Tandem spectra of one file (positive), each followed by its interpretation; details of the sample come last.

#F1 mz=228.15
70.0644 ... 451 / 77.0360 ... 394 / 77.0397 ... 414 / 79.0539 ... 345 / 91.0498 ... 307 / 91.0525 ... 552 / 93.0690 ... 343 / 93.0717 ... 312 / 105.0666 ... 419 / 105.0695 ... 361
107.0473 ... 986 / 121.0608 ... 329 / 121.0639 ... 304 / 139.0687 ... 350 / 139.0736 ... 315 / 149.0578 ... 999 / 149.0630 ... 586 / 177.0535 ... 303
Small ions: 105.0695 C8H9+, 79.0539 C6H7+. No confident formula. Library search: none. Observed at 10.2 min.

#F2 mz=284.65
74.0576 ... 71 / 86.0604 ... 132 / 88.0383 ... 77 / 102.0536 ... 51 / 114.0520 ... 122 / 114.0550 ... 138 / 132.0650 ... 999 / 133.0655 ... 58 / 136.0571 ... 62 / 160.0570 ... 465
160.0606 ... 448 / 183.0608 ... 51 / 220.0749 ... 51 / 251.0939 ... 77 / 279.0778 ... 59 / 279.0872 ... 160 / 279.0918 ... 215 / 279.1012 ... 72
No confident formula. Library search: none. Observed at 10.2 min.

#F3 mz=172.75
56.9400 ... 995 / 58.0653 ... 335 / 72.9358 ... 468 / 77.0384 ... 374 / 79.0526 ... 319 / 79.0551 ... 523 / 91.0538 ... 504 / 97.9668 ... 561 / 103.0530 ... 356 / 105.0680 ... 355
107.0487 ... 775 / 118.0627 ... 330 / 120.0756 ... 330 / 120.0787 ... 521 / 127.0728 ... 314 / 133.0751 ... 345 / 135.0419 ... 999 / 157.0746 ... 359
No confident formula. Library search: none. Observed at 10.2 min.

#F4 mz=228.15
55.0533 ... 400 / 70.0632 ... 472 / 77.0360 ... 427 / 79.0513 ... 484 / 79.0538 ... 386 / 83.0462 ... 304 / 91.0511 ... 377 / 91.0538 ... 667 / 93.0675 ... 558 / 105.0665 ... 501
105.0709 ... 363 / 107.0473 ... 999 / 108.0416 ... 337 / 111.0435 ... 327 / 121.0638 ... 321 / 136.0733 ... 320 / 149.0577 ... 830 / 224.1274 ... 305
Small ions: 79.0538 C6H7+. No confident formula. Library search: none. Observed at 10.2 min.

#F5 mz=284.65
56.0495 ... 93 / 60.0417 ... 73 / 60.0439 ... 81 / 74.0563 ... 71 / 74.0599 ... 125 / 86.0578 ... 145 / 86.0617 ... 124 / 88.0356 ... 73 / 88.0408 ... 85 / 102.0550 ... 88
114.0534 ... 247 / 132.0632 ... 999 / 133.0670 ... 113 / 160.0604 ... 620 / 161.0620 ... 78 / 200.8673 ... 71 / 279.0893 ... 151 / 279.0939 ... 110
Small ions: 74.0599 C3H8NO+, 56.0495 C3H6N+. No confident formula. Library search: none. Observed at 10.2 min.

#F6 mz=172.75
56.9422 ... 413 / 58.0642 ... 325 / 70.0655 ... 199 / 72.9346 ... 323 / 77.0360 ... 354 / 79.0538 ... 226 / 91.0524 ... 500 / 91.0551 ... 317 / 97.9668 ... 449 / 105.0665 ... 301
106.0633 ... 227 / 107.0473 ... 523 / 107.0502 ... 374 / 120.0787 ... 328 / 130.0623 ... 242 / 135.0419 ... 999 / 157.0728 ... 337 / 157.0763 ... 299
No confident formula. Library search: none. Observed at 10.2 min.

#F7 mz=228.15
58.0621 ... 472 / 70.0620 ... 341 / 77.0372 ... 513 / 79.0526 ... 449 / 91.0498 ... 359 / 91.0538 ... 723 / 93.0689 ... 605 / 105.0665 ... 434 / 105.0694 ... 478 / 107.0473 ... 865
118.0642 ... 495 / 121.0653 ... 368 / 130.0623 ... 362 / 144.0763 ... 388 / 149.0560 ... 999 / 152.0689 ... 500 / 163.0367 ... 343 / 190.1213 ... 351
No confident formula. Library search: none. Observed at 10.2 min.

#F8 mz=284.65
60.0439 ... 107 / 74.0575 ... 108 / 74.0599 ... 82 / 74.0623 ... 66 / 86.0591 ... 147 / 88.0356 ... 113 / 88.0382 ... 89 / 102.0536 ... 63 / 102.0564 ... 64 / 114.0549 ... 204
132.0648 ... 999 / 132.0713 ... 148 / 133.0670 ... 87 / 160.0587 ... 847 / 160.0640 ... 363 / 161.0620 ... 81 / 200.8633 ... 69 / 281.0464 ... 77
Small ions: 74.0599 C3H8NO+. No confident formula. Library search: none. Observed at 10.2 min.

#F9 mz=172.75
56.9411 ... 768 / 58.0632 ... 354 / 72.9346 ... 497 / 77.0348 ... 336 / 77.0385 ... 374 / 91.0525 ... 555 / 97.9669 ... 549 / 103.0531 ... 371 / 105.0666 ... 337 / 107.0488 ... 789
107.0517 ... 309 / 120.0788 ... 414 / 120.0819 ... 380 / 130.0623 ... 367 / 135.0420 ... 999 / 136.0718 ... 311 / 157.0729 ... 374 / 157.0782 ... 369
No confident formula. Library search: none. Observed at 10.2 min.

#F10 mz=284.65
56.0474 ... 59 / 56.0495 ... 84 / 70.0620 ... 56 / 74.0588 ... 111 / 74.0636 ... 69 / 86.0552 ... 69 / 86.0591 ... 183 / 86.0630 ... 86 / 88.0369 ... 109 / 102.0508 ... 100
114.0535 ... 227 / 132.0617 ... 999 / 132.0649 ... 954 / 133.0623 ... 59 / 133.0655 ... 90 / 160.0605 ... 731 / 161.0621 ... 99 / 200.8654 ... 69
Small ions: 56.0495 C3H6N+. No confident formula. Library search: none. Observed at 10.2 min.

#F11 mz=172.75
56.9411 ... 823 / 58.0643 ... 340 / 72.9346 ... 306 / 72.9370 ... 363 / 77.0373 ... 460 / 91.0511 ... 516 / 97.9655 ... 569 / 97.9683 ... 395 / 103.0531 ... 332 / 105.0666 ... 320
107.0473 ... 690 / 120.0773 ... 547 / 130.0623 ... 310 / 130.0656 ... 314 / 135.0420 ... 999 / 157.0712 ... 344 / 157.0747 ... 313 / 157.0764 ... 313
No confident formula. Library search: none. Observed at 10.3 min.

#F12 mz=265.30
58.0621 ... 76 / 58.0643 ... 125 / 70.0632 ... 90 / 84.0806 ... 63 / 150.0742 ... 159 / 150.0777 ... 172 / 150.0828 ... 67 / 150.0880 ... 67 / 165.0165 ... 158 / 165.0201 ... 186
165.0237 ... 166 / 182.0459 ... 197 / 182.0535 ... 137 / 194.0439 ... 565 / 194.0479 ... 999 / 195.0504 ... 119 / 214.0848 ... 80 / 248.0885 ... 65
No confident formula. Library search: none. Observed at 10.3 min.

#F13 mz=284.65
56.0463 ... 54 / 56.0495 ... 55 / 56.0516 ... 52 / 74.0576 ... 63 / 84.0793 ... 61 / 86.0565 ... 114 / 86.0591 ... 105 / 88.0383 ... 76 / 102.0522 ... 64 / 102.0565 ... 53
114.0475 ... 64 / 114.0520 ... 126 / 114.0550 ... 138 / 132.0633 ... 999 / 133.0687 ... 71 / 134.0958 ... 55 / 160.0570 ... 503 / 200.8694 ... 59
Small ions: 56.0495 C3H6N+. No confident formula. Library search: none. Observed at 10.3 min.

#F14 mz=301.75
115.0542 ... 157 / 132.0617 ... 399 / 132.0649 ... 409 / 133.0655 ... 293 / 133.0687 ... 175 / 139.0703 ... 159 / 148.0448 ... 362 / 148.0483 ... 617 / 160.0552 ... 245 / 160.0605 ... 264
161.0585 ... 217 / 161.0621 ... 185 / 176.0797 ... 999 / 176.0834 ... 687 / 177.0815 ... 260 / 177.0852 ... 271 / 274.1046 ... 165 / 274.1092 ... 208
No confident formula. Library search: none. Observed at 10.3 min.

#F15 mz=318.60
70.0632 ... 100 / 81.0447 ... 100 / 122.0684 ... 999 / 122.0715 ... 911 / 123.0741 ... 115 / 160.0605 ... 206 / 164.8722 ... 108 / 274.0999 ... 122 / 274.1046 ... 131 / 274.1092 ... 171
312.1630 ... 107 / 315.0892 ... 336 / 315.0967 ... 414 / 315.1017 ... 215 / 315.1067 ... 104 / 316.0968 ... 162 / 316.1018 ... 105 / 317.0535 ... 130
Small ions: 81.0447 C4H5N2+. No confident formula. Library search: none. Observed at 10.3 min.

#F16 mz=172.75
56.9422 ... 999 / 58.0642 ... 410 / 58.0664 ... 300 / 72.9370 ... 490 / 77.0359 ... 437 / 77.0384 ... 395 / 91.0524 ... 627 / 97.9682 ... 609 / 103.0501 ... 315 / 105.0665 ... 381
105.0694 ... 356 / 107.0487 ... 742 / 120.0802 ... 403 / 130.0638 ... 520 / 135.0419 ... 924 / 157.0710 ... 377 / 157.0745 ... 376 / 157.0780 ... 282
No confident formula. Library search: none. Observed at 10.3 min.

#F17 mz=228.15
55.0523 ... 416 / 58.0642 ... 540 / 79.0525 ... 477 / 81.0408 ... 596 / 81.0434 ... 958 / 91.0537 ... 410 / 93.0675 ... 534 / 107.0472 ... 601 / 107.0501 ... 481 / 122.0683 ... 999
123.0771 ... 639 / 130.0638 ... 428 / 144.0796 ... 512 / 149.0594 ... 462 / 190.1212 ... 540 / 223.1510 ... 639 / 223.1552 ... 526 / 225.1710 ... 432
No confident formula. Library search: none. Observed at 10.3 min.

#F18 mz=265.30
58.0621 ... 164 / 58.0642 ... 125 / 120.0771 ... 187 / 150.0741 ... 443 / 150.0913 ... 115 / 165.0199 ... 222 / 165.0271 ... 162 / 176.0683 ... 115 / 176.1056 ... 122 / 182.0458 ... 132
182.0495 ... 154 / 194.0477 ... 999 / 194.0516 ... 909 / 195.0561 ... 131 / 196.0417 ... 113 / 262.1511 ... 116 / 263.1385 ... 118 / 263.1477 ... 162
No confident formula. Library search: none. Observed at 10.3 min.

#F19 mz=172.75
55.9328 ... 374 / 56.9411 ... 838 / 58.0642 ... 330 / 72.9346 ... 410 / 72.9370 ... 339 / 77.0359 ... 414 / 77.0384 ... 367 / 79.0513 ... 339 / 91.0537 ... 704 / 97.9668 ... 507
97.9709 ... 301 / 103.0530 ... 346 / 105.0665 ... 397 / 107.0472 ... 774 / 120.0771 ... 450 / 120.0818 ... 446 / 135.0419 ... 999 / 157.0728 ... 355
No confident formula. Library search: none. Observed at 10.3 min.

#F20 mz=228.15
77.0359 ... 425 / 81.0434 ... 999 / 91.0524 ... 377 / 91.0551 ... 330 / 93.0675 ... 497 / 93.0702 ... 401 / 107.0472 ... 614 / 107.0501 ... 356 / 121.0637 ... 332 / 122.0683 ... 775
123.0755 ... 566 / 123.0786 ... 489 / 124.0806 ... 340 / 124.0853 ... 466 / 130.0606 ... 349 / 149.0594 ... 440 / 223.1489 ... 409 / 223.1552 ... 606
Small ions: 93.0702 C7H9+. No confident formula. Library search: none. Observed at 10.3 min.

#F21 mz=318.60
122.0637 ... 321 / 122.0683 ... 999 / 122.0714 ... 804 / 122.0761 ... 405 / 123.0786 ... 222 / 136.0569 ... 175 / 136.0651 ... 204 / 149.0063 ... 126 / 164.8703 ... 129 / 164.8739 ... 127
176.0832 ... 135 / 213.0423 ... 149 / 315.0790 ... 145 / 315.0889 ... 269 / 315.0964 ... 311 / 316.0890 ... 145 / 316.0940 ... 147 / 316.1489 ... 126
No confident formula. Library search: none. Observed at 10.3 min.

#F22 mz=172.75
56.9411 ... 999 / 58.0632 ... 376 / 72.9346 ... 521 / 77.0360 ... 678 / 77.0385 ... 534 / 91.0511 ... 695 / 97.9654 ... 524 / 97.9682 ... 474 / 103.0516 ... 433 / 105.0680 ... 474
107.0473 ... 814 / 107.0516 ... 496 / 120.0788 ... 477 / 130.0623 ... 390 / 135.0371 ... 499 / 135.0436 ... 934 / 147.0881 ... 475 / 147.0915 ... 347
No confident formula. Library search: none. Observed at 10.3 min.

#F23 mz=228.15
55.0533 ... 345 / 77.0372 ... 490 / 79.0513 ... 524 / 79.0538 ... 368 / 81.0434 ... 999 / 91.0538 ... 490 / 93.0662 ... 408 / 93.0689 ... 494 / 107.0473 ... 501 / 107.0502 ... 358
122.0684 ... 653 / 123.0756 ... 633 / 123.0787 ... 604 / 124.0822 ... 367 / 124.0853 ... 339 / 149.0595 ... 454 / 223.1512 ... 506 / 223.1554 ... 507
Small ions: 79.0538 C6H7+. No confident formula. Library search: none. Observed at 10.3 min.

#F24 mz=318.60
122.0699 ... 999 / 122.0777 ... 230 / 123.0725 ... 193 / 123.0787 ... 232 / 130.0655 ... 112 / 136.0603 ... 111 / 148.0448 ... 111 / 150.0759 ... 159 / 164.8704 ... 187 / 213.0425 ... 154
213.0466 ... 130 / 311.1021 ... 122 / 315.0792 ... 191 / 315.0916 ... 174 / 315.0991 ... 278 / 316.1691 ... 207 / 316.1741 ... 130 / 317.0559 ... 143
No confident formula. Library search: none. Observed at 10.3 min.

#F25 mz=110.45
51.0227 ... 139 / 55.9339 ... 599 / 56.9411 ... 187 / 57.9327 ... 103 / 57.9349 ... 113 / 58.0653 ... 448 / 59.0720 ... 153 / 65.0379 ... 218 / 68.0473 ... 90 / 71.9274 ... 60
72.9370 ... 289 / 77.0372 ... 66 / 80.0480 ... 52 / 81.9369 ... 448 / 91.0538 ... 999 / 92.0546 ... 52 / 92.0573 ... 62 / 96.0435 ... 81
No confident formula. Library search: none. Observed at 10.3 min.

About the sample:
Source given for the study: Water
Preparation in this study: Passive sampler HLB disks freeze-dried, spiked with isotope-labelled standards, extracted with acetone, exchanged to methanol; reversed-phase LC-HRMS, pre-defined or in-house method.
Method: in-house method, reversed-phase LC-HRMS
Material: river water passive sampler extract
Repository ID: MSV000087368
